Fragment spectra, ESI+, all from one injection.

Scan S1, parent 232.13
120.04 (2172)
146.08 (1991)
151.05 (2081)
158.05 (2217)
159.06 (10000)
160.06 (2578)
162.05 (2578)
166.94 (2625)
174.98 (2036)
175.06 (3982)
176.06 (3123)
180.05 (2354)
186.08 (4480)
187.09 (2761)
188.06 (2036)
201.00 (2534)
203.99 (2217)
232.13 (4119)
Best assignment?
Ion formula C14H18NO2+; adduct and structure open. A better scan would help confirm this. It comes off at 4.1 min.

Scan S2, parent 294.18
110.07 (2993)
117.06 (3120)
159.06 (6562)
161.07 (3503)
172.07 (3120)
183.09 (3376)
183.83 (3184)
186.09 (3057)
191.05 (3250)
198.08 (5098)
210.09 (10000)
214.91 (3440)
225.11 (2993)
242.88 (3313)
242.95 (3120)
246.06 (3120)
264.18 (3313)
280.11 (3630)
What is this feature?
Best ion formula, uncertain: C18H25NNaO+. Another ion of the same compound would help confirm this. It comes off at 5.7 min.

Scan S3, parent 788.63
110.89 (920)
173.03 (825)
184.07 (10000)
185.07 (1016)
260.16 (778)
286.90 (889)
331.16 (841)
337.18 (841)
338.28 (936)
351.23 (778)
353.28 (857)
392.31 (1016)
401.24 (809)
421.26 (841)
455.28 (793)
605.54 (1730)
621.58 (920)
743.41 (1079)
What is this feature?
Best ion formula, uncertain: C48H86NO7+. This spectrum alone may not be enough to confirm it. It comes off at 7.2 min.

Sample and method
Organism listed for the study: Bacteria
Mass spectrometer: maXis
Study design: Bacterial isolates from cystic fibrosis sputum were grown on artificial sputum medium or ISP2 medium and profiled by LC-MS/MS. The design allows comparing the same kind of isolates across the two media.
Run details: method: maXis LC-MS/MS; medium: ISP2; health: cystic fibrosis; material: bacterial culture
Dataset: CF sputum bacterial isolates
Tags: Cystic Fibrosis isolates
Repository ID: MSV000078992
